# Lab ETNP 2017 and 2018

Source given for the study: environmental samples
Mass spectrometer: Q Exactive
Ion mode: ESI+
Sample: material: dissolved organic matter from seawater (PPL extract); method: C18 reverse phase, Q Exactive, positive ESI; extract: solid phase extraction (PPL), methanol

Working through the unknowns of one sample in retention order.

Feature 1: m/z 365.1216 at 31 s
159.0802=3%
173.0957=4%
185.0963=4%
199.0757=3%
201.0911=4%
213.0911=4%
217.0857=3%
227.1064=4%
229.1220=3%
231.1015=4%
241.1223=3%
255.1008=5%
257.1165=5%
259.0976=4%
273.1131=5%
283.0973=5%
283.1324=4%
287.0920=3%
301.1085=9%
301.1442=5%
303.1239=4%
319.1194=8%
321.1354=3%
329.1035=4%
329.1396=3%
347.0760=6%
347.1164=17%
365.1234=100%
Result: Best ion formula, uncertain: C18H21O8+.
Fragment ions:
- 159.0802 C11H11O+
- 173.0957 C12H13O+
- 185.0963 C13H13O+
- 199.0757 C13H11O2+
- 201.0911 C13H13O2+
- 213.0911 C14H13O2+
- 217.0857 C13H13O3+
- 227.1064 C15H15O2+
- 229.1220 C15H17O2+
- 231.1015 C14H15O3+
- 241.1223 C16H17O2+
- 255.1008 C16H15O3+
- 257.1165 C16H17O3+
- 283.0973 C17H15O4+
- 287.0920 C16H15O5+
- 365.1234 C18H21O8+ (precursor)

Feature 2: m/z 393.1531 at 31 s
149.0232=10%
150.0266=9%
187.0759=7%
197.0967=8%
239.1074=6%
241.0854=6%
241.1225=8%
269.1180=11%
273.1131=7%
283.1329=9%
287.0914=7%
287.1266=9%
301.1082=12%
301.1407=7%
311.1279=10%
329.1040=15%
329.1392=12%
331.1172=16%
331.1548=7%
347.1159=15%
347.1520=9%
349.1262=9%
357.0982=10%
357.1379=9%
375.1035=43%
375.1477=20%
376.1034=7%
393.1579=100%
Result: Reads as calcium adduct ion (CaC15H31NO6S+).

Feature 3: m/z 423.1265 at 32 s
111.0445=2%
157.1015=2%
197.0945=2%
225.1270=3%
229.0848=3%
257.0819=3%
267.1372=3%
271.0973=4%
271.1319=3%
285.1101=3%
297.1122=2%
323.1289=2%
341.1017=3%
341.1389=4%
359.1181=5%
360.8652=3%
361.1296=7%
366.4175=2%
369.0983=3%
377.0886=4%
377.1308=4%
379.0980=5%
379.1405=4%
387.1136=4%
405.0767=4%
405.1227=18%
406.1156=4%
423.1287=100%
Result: Low-mass fragments fit 157.1015 C12H13+, 111.0445 C6H7O2+.
